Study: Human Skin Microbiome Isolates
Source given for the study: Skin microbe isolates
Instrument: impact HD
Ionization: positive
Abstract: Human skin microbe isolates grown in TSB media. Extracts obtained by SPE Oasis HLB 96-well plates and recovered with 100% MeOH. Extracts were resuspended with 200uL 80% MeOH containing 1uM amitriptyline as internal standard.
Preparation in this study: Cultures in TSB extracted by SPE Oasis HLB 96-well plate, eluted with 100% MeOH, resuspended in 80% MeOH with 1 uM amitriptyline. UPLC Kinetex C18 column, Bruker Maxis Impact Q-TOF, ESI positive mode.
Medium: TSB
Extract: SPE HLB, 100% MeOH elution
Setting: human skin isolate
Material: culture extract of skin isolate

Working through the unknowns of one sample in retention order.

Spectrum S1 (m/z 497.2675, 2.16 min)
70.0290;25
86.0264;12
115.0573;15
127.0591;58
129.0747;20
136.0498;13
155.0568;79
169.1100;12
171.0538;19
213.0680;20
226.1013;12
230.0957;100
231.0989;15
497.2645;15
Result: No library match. No formula scored well. Fragments with one fitting formula: 70.0290 C3H4NO+.

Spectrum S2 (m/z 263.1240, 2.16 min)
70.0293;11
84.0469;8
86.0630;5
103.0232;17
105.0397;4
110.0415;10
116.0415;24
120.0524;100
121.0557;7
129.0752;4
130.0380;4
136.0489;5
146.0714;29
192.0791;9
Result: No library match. No formula scored well. Fragments with one fitting formula: 146.0714 C8H8N3+, 70.0293 C3H4NO+.

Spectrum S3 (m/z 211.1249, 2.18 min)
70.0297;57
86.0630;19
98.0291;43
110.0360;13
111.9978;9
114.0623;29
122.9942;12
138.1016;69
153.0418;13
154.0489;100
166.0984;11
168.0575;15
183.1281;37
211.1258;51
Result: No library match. No formula scored well.

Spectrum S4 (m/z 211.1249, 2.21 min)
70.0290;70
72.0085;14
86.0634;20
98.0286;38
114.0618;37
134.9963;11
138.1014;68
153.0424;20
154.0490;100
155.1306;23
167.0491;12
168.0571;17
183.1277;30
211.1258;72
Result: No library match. No formula scored well.

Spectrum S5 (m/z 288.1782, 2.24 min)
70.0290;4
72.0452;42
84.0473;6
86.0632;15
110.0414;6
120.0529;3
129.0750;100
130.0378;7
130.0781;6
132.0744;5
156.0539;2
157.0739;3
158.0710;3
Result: Reads as magnesium adduct ion (MgC13H28O5+). (p = 0.64)

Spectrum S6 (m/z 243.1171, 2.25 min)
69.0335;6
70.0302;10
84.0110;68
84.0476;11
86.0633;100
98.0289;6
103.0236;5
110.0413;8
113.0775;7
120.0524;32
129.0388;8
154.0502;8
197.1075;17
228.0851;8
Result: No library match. No formula scored well. Fragments with one fitting formula: 69.0335 C4H5O+.

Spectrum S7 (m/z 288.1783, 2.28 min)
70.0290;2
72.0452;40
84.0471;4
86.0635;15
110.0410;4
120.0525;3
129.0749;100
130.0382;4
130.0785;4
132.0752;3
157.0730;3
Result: Reads as magnesium adduct ion (MgC13H28O5+). (p = 0.64)

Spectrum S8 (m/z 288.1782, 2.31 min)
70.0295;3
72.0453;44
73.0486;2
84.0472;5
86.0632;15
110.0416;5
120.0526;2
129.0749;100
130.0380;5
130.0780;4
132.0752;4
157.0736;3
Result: Reads as magnesium adduct ion (MgC13H28O5+). (p = 0.64)

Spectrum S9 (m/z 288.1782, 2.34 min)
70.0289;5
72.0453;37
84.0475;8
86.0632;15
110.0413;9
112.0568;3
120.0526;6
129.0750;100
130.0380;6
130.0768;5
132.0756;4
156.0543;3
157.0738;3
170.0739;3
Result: Reads as magnesium adduct ion (MgC13H28O5+). (p = 0.64)

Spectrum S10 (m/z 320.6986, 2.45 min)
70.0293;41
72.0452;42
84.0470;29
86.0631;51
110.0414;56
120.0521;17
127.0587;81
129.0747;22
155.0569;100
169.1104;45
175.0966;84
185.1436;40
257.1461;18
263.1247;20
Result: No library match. No formula scored well. Fragments with one fitting formula: 70.0293 C3H4NO+.

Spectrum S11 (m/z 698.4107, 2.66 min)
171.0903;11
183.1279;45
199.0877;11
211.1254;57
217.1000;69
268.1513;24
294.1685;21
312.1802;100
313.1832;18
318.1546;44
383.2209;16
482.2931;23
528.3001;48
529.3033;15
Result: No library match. No formula scored well.

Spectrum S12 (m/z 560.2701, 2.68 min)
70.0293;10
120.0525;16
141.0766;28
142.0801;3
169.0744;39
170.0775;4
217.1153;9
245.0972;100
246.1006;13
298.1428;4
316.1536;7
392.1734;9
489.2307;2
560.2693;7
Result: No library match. No formula scored well. Fragments with one fitting formula: 141.0766 C5H9N4O+, 70.0293 C3H4NO+.

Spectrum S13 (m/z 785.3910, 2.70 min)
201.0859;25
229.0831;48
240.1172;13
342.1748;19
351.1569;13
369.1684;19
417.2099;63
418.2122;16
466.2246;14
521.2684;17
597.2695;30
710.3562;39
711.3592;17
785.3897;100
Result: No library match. No formula scored well. Precursor loses C2H5NO2 to 710.3562.

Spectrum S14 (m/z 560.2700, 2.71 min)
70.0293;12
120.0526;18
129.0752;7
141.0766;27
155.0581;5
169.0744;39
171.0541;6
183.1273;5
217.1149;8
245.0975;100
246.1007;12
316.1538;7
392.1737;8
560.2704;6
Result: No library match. No formula scored well. Fragments with one fitting formula: 141.0766 C5H9N4O+, 70.0293 C3H4NO+.

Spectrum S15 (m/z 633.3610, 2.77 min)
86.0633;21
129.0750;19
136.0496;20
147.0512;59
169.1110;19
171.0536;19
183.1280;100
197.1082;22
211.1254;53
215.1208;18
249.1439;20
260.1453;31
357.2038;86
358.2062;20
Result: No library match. No formula scored well.

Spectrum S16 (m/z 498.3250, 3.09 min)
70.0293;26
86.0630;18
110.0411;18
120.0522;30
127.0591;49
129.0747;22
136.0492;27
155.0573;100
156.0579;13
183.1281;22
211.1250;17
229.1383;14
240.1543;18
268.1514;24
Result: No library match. No formula scored well. Fragments with one fitting formula: 70.0293 C3H4NO+.

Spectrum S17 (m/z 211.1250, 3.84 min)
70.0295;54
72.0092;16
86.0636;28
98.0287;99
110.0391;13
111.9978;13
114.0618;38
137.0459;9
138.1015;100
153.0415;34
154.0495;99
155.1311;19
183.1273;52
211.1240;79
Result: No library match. No formula scored well.

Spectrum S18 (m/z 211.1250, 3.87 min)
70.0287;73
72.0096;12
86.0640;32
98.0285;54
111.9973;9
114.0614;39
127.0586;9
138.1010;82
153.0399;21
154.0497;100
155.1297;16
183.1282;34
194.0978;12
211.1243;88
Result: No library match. No formula scored well. Precursor loses NH3 to 194.0978.

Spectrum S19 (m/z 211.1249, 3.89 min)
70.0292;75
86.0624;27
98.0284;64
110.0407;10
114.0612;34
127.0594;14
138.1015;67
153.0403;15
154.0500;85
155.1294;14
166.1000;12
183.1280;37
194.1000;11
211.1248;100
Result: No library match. No formula scored well.

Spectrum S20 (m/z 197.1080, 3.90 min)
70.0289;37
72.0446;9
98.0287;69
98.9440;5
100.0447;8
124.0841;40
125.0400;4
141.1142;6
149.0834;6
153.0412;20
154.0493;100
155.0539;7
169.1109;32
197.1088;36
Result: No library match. No formula scored well.

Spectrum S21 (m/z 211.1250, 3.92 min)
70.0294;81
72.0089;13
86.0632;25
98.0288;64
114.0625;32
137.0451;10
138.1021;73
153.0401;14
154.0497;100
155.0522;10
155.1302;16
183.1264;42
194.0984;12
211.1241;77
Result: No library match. No formula scored well. Precursor loses NH3 to 194.0984.

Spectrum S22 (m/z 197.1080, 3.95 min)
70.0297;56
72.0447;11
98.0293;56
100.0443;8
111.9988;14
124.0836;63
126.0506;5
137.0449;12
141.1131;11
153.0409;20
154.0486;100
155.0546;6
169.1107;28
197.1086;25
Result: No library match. No formula scored well.

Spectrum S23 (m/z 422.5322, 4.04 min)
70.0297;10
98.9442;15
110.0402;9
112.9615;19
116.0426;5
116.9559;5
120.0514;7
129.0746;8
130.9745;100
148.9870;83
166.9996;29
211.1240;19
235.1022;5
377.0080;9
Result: Likely inorganic or metal-containing ion. (p = 0.80)

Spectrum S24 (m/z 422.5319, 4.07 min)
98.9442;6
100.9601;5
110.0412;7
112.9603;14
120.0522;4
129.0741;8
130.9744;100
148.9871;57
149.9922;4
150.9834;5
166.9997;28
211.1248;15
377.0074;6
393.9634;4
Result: Likely inorganic or metal-containing ion. (p = 0.80)

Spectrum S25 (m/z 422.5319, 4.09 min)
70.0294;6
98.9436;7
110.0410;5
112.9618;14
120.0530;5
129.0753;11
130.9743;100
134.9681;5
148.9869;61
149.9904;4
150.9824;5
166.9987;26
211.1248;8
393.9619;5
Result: Likely inorganic or metal-containing ion. (p = 0.80)

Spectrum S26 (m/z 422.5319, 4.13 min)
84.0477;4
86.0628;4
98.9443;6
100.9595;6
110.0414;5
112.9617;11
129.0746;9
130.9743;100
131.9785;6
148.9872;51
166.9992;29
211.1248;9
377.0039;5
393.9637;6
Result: Likely inorganic or metal-containing ion. (p = 0.80)

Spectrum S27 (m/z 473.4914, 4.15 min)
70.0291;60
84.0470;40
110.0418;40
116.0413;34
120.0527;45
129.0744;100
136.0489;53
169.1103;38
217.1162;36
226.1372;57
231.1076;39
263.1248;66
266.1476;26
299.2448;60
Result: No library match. No formula scored well. Fragments with one fitting formula: 70.0291 C3H4NO+.

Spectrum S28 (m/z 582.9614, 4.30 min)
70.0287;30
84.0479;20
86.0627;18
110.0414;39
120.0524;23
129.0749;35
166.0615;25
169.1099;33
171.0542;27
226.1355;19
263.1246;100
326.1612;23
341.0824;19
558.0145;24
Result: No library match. No formula scored well. Fragments with one fitting formula: 70.0287 C3H4NO+.

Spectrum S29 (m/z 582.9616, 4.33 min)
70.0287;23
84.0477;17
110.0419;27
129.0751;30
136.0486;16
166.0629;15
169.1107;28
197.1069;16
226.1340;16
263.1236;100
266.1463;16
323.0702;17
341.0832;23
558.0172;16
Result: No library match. No formula scored well. Fragments with one fitting formula: 70.0287 C3H4NO+.
